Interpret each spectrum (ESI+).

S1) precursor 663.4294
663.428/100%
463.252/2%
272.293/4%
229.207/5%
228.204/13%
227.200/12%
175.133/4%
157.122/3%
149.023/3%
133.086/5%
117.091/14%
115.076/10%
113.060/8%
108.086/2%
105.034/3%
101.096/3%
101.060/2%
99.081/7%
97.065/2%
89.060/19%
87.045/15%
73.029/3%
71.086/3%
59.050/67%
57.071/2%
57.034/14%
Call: Tentatively CCCCCCCCCCCC(=O)OCCOCCOCCOCCOCCOCCOCCOCCOCCOCCO or a related isomer (C32H64O12, [M+Na]+). Class: Fatty Acyls. This ion alone may not settle the call. Retention 1715 s.
Fragment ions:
57.034: C3H5O+
59.050: C3H7O+
71.086: C5H11+
73.029: C3H5O2+
87.045: C4H7O2+
89.060: C4H9O2+
99.081: C6H11O+
105.034: C7H5O+
113.060: C6H9O2+
115.076: C6H11O2+
117.091: C6H13O2+
157.122: C9H17O2+
175.133: C9H19O3+
227.200: C14H27O2+
663.428: C32H64NaO12+ precursor

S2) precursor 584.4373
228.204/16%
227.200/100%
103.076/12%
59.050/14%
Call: Likely CCCCCCCCCCCC(=O)OCCOCCOCCOCCOCCOCCOCCOCCOC or a close isomer (C29H58O10, [M+NH4]+). Class: Fatty Acyls. Retention 1716 s.
Ranked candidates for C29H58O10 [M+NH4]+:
CCCCCCCCCCCC(=O)OCCOCCOCCOCCOCCOCCOCCOCCOC: 0.73
not listed: 0.27
Fragment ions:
59.050: C3H7O+
103.076: C5H11O2+
227.200: C14H27O2+

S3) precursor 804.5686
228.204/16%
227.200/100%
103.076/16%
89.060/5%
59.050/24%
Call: Tentatively CCCCCCCCCCCC(=O)OCCOCCOCCOCCOCCOCCOCCOCCOCCOCCOCCOCCOCCOC or a related isomer (C39H78O15, [M+NH4]+). Retention 1715 s.
Ranked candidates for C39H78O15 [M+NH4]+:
CCCCCCCCCCCC(=O)OCCOCCOCCOCCOCCOCCOCCOCCOCCOCCOCCOCCOCCOC: 0.70
not listed: 0.30
Fragment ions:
59.050: C3H7O+
89.060: C4H9O2+
103.076: C5H11O2+
227.200: C14H27O2+

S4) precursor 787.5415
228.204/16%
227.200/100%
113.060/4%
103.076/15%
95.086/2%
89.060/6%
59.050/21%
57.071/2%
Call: Tentatively CCCCCCCCCCCC(=O)OCCOCCOCCOCCOCCOCCOCCOCCOCCOCCOCCOCCOCCOC or a related isomer (C39H78O15, [M+H]+). Retention 1717 s.
Ranked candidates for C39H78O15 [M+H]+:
CCCCCCCCCCCC(=O)OCCOCCOCCOCCOCCOCCOCCOCCOCCOCCOCCOCCOCCOC: 0.51
not listed: 0.49
Fragment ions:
59.050: C3H7O+
89.060: C4H9O2+
103.076: C5H11O2+
227.200: C14H27O2+

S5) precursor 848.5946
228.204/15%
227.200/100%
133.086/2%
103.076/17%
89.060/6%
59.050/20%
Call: Likely CCCCCCCCCCCC(=O)OCCOCCOCCOCCOCCOCCOCCOCCOCCOCCOCCOCCOCCOCCOC or a close isomer (C41H82O16, [M+NH4]+). Retention 1715 s.
Ranked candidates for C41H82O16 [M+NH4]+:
CCCCCCCCCCCC(=O)OCCOCCOCCOCCOCCOCCOCCOCCOCCOCCOCCOCCOCCOCCOC: 0.73
not listed: 0.27
Fragment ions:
59.050: C3H7O+
89.060: C4H9O2+
103.076: C5H11O2+
227.200: C14H27O2+

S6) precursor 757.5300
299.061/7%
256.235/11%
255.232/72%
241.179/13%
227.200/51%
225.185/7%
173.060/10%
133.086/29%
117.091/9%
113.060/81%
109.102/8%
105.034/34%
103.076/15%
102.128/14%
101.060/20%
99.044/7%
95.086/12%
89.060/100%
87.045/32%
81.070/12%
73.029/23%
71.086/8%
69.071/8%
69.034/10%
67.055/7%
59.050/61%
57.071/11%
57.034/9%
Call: Tentative composition C38H77O14+. This ion alone may not settle the call. Retention 1717 s.
Fragment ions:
57.034: C3H5O+
57.071: C4H9+
59.050: C3H7O+
67.055: C5H7+
69.034: C4H5O+
69.071: C5H9+
71.086: C5H11+
73.029: C3H5O2+
81.070: C6H9+
87.045: C4H7O2+
89.060: C4H9O2+
95.086: C7H11+
99.044: C5H7O2+
101.060: C5H9O2+
103.076: C5H11O2+
105.034: C7H5O+
109.102: C8H13+
113.060: C6H9O2+
117.091: C6H13O2+
225.185: C14H25O2+
227.200: C14H27O2+
241.179: C14H25O3+
255.232: C16H31O2+

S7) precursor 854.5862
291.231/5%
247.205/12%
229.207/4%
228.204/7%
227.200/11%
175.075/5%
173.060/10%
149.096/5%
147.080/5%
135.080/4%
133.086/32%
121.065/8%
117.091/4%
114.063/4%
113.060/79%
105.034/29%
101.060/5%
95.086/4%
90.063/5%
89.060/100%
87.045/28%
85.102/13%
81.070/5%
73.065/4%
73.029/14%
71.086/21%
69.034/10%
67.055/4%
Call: Tentative composition C43H84NO15+. This spectrum alone may not be enough to confirm it. Retention 1716 s.
Ranked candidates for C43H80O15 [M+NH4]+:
CCCCCCCCCc1ccc(OCCOCCOCCOCCOCCOCCOCCOCCOCCOCCOCCOCCOCCOCCO)cc1: 0.28
not listed: 0.72
Fragment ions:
69.034: C4H5O+
71.086: C5H11+
73.029: C3H5O2+
73.065: C4H9O+
81.070: C6H9+
85.102: C6H13+
87.045: C4H7O2+
89.060: C4H9O2+
95.086: C7H11+
101.060: C5H9O2+
105.034: C7H5O+
113.060: C6H9O2+
121.065: C8H9O+
135.080: C9H11O+
147.080: C10H11O+
149.096: C10H13O+
175.075: C11H11O2+
227.200: C14H27O2+
247.205: C17H27O+
291.231: C19H31O2+

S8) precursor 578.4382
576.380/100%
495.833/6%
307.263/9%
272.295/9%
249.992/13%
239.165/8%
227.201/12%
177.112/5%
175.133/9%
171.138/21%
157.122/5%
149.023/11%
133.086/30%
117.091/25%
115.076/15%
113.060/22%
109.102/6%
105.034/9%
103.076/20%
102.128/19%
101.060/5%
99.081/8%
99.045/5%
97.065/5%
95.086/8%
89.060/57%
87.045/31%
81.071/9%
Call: Small ions: 102.128 C6H16N+, 89.060 C4H9O2+, 87.045 C4H7O2+, 81.071 C6H9+. Retention 1716 s.

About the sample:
Sample origin: Theonella swinhoei
Acquired on: Q Exactive
This injection: strain: yellow chemotype
Dataset: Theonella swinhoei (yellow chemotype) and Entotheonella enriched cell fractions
